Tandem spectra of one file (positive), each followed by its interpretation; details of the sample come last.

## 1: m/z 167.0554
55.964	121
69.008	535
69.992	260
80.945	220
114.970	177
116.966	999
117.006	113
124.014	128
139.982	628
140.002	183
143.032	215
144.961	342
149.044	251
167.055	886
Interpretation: Losses from the precursor: H2O to 149.044. By mass alone: 149.044 C5H9O5+, 69.008 C2HN2O+. Formula: undetermined. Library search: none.

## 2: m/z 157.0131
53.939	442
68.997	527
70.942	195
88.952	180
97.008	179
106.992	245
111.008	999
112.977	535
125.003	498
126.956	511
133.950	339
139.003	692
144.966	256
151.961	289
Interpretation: Likely formula C6H4O5 ([M+H]+, ion C6H5O5+). Much of the strong signal is not assigned to this ion.

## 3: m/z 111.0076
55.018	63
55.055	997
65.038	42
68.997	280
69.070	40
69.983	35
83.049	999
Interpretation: Losses from the precursor: C2H2O to 68.997. By mass alone: 55.018 C3H3O+. Formula: undetermined. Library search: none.

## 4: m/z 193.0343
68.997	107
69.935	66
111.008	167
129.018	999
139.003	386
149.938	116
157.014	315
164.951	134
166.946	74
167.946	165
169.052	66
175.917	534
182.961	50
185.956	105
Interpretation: Tentatively Citric acid, O=C(O)CC(O)(CC(=O)O)C(=O)O (C6H8O7, [M+H]+). The call may need more than this one scan.
Possible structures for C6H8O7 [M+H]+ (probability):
- Citric acid, O=C(O)CC(O)(CC(=O)O)C(=O)O 62%
- something else 38%
Peak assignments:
- 68.997: C3HO2+
- 111.008: C5H3O3+
- 129.018: C5H5O4+
- 157.014: C6H5O5+

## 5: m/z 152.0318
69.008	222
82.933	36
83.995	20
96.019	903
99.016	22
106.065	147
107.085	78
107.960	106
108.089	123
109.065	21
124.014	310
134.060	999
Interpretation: By mass alone: 96.019 C3H2N3O+. Formula: undetermined. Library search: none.

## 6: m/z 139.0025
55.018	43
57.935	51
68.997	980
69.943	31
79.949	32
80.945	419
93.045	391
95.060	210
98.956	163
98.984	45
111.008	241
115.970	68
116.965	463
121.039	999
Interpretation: Ion formula probably C6H3O4+. The call may need more than this one scan. Much of the strong signal is not assigned to this ion.

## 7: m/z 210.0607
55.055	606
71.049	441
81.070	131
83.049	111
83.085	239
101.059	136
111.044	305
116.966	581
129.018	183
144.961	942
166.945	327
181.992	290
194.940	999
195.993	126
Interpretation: Ion formula probably C6H12NO7+. The call may need more than this one scan. Much of the strong signal is not assigned to this ion.

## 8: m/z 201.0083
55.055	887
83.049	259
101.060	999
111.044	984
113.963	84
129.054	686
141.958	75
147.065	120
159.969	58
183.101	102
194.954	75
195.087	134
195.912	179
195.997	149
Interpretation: Formula: undetermined. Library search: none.
